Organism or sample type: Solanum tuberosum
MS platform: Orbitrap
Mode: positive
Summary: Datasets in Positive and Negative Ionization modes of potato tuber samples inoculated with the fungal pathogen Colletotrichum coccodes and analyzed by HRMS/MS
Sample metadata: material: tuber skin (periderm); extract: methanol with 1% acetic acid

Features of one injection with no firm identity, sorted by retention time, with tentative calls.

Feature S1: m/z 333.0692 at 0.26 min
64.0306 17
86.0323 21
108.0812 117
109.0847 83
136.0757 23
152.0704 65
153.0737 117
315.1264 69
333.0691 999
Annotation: Ion formula C10H18KN2O8+; adduct and structure open. Another ion of the same compound would help confirm this.

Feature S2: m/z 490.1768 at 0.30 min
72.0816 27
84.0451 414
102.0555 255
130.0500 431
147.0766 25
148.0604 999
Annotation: Likely magnesium adduct ion: MgC17H30N4O11+.

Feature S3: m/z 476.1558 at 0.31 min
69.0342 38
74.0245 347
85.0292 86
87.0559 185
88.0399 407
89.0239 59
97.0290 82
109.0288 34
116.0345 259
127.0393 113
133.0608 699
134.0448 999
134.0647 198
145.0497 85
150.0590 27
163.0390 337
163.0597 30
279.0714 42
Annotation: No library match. Formula: undetermined. Small ions: 116.0345 C4H6NO3+, 97.0290 C5H5O2+, 89.0239 C3H5O3+, 88.0399 C3H6NO2+, 87.0559 C3H7N2O+, 85.0292 C4H5O2+, 74.0245 C2H4NO2+.

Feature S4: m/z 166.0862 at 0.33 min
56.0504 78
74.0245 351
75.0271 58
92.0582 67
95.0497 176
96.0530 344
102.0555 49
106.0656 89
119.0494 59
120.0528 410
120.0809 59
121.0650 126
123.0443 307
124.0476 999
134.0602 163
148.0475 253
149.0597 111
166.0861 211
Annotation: Ion formula C9H12NO2+; adduct and structure open. Much of the strong signal is not assigned to this ion.

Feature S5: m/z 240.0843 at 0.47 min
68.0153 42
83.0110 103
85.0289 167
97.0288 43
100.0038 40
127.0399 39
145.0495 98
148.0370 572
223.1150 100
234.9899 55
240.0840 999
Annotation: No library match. Candidate ion formulas, none certain: C9H15NNaO5+ (76% of fragment height). Small ions: 127.0399 C6H7O3+, 100.0038 C3H2NO3+, 97.0288 C5H5O2+, 85.0289 C4H5O2+.

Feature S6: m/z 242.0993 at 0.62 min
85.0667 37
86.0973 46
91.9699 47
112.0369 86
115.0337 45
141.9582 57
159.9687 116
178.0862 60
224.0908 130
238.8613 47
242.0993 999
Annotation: Best ion formula, uncertain: C9H17NNaO5+.

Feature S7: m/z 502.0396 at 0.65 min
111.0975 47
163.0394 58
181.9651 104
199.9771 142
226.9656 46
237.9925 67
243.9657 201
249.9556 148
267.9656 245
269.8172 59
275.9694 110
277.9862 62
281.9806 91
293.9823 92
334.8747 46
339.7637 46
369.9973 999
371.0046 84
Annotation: Likely inorganic or metal-containing ion.

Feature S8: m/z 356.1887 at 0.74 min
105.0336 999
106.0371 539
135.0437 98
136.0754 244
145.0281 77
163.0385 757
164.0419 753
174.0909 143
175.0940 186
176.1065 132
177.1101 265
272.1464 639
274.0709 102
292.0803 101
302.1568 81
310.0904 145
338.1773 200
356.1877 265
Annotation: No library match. Formula: undetermined. Neutral losses: H2O to 338.1773.

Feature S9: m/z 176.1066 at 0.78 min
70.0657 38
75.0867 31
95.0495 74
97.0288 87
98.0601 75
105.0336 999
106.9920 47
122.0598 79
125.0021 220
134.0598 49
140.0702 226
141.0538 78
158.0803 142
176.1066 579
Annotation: Best ion formula, uncertain: C11H14NO+.
Fragment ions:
- 95.0495 C6H7O+ (C5H7N lost)
- 98.0601 C5H8NO+ (C6H6 lost)
- 105.0336 C7H5O+ (C4H9N lost)
- 122.0598 C7H8NO+ (C4H6 lost)
- 134.0598 C8H8NO+ (C3H6 lost)
- 176.1066 precursor

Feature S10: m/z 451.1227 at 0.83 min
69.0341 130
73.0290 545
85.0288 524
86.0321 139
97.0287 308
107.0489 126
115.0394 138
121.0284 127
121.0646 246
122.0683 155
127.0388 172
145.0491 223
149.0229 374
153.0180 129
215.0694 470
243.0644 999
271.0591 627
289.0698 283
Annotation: Tentatively Hovetrichoside C, O=C1c2c(OC3OC(CO)C(O)C(O)C3O)cc(O)cc2OC1(O)Cc1ccc(O)cc1 or a related isomer (C21H22O11, [M+H]+).
Candidates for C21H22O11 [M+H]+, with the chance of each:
- Hovetrichoside C, O=C1c2c(OC3OC(CO)C(O)C(O)C3O)cc(O)cc2OC1(O)Cc1ccc(O)cc1 31%
- O=C1c2c(O)cc(O)cc2OC(c2ccc(O)cc2)C1OC1OC(CO)C(O)C(O)C1O 19%
- Maesopsin 6-glucopyranoside, O=C1c2c(O)cc(OC3OC(CO)C(O)C(O)C3O)cc2OC1(O)Cc1ccc(O)cc1 5%
- none of these 45%
Fragment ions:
- 69.0341 C4H5O+
- 73.0290 C3H5O2+
- 85.0288 C4H5O2+
- 97.0287 C5H5O2+
- 107.0489 C7H7O+
- 115.0394 C5H7O3+
- 121.0284 C7H5O2+
- 121.0646 C8H9O+
- 127.0388 C6H7O3+
- 145.0491 C6H9O4+
- 149.0229 C8H5O3+
- 153.0180 C7H5O4+
- 215.0694 C13H11O3+
- 243.0644 C14H11O4+
- 271.0591 C15H11O5+
- 289.0698 C15H13O6+

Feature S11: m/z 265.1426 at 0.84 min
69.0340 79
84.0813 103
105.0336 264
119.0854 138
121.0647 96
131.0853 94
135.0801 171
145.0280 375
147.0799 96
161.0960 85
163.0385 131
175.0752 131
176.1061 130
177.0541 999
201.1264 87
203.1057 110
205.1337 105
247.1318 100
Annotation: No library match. Formula: undetermined. Neutral losses: C6H10O4 to 119.0854. Small ions: 131.0853 C10H11+, 119.0854 C9H11+, 84.0813 C5H10N+, 69.0340 C4H5O+.

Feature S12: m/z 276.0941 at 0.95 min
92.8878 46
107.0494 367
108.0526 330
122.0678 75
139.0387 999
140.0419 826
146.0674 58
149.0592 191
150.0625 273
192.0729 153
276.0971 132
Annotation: Best ion formula, uncertain: C15H15O5+. What was isolated is the M+1 isotope of that ion.

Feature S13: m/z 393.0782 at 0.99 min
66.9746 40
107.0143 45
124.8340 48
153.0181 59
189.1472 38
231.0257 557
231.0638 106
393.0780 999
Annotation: Best ion formula, uncertain: C16H18NaO10+.
Candidates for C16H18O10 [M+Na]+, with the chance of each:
- fraxin, COc1cc2ccc(=O)oc2c(OC2OC(CO)C(O)C(O)C2O)c1O 29%
- none of these 71%
Fragment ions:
- 153.0181 C7H5O4+
- 231.0257 C10H8NaO5+
- 231.0638 C11H12NaO4+
- 393.0780 precursor

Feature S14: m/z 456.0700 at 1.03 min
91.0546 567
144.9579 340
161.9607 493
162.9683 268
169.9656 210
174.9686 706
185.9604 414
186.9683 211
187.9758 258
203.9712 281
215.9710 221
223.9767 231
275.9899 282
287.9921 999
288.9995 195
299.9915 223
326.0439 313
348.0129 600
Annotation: Likely inorganic or metal-containing ion.

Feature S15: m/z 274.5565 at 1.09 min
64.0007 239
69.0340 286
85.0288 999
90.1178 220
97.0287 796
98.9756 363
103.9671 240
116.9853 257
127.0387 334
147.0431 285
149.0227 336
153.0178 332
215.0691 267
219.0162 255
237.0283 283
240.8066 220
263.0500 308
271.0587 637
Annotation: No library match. Formula: undetermined. Small ions: 69.0340 C4H5O+.

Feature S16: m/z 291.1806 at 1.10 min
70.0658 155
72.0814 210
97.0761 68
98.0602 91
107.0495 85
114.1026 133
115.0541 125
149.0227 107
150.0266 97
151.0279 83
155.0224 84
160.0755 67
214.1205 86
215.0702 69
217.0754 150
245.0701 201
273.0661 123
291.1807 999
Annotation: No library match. Formula: undetermined. Small ions: 97.0761 C5H9N2+, 72.0814 C4H10N+, 70.0658 C4H8N+.

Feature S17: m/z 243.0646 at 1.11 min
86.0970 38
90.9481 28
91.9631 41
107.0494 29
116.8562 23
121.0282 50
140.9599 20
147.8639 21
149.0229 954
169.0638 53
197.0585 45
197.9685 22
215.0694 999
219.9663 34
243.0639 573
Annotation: Ion C14H11O4+, likely [M+H]+ of C14H10O4; structure open.
Candidates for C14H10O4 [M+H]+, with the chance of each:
- 6-hydroxy-3-(4-hydroxyphenyl)-3H-1-benzofuran-2-one, O=C1Oc2cc(O)ccc2C1c1ccc(O)cc1 22%
- none of these 78%
Fragment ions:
- 121.0282 C7H5O2+
- 149.0229 C8H5O3+ (C6H6O lost)
- 215.0694 C13H11O3+ (CO lost)
- 243.0639 precursor

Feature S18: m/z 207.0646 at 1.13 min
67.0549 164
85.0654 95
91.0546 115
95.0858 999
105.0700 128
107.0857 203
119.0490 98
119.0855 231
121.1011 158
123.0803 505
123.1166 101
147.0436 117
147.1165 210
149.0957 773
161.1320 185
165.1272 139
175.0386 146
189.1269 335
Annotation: Ion formula C11H11O4+; adduct and structure open.

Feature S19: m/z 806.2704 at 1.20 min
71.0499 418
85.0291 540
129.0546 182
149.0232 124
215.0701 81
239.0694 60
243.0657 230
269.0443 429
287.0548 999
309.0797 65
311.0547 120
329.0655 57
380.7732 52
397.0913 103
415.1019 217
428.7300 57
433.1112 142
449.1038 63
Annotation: Best ion formula, uncertain: C34H48NO21+.
Fragment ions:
- 71.0499 C4H7O+
- 85.0291 C4H5O2+
- 129.0546 C6H9O3+
- 149.0232 C8H5O3+
- 215.0701 C13H11O3+
- 239.0694 C15H11O3+
- 243.0657 C14H11O4+
- 269.0443 C15H9O5+
- 287.0548 C15H11O6+
- 311.0547 C17H11O6+
- 329.0655 C17H13O7+
- 397.0913 C21H17O8+
- 415.1019 C21H19O9+
- 433.1112 C21H21O10+

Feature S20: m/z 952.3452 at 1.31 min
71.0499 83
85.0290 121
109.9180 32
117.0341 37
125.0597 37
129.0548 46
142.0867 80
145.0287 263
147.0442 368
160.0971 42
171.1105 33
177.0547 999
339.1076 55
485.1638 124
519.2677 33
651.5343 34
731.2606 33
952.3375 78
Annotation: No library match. Formula: undetermined. Small ions: 142.0867 C7H12NO2+, 85.0290 C4H5O2+, 71.0499 C4H7O+.

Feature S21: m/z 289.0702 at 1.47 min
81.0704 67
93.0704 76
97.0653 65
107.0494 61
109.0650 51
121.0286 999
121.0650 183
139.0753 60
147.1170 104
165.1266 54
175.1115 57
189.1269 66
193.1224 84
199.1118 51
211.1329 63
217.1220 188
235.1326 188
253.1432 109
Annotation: Ion C15H13O6+, likely [M+H]+ of C15H12O6; structure open.
Fragment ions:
- 93.0704 C7H9+
- 107.0494 C7H7O+
- 109.0650 C7H9O+
- 121.0286 C7H5O2+
- 121.0650 C8H9O+

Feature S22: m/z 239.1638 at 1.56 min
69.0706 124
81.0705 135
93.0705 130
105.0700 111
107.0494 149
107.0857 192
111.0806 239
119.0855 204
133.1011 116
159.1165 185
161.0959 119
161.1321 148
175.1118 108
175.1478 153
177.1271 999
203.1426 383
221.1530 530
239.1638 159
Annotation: Best ion formula, uncertain: C14H23O3+. This spectrum alone may not be enough to confirm it.
Fragment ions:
- 69.0706 C5H9+
- 81.0705 C6H9+
- 93.0705 C7H9+
- 105.0700 C8H9+
- 107.0494 C7H7O+
- 107.0857 C8H11+
- 111.0806 C7H11O+
- 119.0855 C9H11+
- 133.1011 C10H13+
- 159.1165 C12H15+ (C2H8O3 lost)
- 161.0959 C11H13O+ (C3H10O2 lost)
- 161.1321 C12H17+ (C2H6O3 lost)
- 175.1118 C12H15O+ (C2H8O2 lost)
- 175.1478 C13H19+ (CH2O2 + H2O lost)
- 177.1271 C12H17O+ (C2H6O2 lost)
- 203.1426 C14H19O+ (2 H2O lost)
- 221.1530 C14H21O2+ (H2O lost)
- 239.1638 precursor

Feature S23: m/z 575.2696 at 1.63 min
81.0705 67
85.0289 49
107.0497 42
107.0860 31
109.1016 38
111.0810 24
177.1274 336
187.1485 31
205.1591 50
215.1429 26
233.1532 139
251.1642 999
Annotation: Best ion formula, uncertain: C27H43O13+.
Fragment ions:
- 81.0705 C6H9+
- 85.0289 C4H5O2+
- 107.0497 C7H7O+
- 177.1274 C12H17O+
- 205.1591 C14H21O+
- 233.1532 C15H21O2+
- 251.1642 C15H23O3+

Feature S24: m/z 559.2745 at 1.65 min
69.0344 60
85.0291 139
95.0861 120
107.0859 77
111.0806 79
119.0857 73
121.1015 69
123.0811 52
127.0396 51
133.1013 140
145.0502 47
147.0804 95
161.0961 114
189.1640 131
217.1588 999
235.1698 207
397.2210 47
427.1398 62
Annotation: Best ion formula, uncertain: C27H43O12+. Class: Prenol lipids.
Fragment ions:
- 69.0344 C4H5O+
- 85.0291 C4H5O2+
- 95.0861 C7H11+
- 107.0859 C8H11+
- 111.0806 C7H11O+
- 119.0857 C9H11+
- 121.1015 C9H13+
- 123.0811 C8H11O+
- 127.0396 C6H7O3+
- 133.1013 C10H13+
- 145.0502 C6H9O4+
- 147.0804 C10H11O+
- 161.0961 C11H13O+
- 189.1640 C14H21+
- 217.1588 C15H21O+
- 235.1698 C15H23O2+
- 397.2210 C21H33O7+

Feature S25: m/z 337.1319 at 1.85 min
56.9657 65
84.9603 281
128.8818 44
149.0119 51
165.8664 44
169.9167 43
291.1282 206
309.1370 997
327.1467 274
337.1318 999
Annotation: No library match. Candidate ion formulas, none certain: C14H25O7S+ (40% of fragment height). Neutral losses: CO to 309.1370, CH2O2 to 291.1282.
